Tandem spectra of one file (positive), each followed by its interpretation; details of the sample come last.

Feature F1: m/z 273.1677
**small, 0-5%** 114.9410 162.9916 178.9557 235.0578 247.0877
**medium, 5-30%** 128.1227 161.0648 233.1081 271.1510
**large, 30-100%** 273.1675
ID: Tentative composition C12H26NaO5+. Another ion of the same compound would help confirm this. Observed at 127 s.

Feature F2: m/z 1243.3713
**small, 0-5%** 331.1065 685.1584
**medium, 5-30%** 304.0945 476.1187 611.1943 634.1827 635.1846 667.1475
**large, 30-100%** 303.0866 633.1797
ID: Ion formula C56H68NaO30+; adduct and structure open. Some main peaks are unassigned, so the spectrum may be mixed. Observed at 167 s.

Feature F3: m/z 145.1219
**medium, 5-30%** 81.0691 [C6H9+ loss of C2H8O2] 84.9590 116.0006 121.9652 122.0177 122.0497 127.1098 130.0177 145.1234 [C8H17O2+ (precursor)]
**large, 30-100%** 109.1000 [C8H13+ loss of 2 H2O]
ID: Likely formula C8H16O2 ([M+H]+, ion C8H17O2+). This scan alone may not settle the call. (p = 0.91). Observed at 220 s.

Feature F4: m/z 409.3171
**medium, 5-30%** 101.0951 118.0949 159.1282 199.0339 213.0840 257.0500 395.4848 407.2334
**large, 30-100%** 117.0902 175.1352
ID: Tentative composition C21H45O7+. This scan alone may not settle the call. Observed at 356 s.

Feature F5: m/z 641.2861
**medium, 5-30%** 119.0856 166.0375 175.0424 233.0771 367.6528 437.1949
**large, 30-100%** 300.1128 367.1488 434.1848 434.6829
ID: Unknown. Observed at 369 s.

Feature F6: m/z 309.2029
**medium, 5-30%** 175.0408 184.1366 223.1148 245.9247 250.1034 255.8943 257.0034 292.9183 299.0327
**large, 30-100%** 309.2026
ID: Unknown. Observed at 512 s.

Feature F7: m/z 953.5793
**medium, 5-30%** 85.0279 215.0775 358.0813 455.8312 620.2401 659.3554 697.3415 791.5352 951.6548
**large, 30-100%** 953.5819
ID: Not annotated. Observed at 632 s.

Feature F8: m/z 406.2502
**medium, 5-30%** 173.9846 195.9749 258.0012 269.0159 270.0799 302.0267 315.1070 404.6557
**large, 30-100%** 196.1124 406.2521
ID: Ion formula C30H32N+; adduct and structure open. This scan alone may not settle the call. Observed at 642 s.

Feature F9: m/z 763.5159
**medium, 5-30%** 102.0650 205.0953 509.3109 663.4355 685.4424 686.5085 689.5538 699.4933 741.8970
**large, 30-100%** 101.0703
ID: Unknown. Observed at 671 s.

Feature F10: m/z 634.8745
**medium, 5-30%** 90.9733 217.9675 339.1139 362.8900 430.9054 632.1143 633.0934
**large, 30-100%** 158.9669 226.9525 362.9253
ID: Reads as inorganic or metal-containing ion. This scan alone may not settle the call. (p = 0.78). Observed at 878 s.

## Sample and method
Species: Citrus sinensis
Mass spectrometer: maXis 4G
Material: leaf
Strain: Valencia orange
Extract: ethanol
Title: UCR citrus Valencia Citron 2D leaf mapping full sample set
